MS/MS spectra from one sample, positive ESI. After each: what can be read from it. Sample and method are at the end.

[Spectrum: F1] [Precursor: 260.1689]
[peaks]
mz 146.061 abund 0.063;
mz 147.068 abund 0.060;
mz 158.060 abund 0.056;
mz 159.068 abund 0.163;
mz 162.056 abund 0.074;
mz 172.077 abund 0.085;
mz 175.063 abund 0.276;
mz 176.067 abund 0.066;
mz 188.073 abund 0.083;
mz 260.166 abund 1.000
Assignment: Reads as calcium adduct ion (CaC15H26N+). Confidence 0.82. Eluted at 3.4 min.

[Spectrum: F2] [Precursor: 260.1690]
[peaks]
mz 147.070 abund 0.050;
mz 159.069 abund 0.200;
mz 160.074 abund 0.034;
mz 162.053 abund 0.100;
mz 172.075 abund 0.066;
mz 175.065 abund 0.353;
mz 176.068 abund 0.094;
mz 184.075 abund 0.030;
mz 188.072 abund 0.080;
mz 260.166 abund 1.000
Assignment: Reads as calcium adduct ion (CaC15H26N+). Confidence 0.53. Eluted at 3.4 min.

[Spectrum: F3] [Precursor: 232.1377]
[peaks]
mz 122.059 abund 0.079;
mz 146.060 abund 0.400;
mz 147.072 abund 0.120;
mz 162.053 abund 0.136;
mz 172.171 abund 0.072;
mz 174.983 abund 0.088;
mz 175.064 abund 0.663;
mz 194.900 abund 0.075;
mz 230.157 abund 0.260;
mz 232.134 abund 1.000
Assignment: Reads as calcium adduct ion (CaC13H22N+). Confidence 0.71. Eluted at 3.5 min.

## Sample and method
Species: Pseudomonas aeruginosa
Instrument: microTOF LC
Preparation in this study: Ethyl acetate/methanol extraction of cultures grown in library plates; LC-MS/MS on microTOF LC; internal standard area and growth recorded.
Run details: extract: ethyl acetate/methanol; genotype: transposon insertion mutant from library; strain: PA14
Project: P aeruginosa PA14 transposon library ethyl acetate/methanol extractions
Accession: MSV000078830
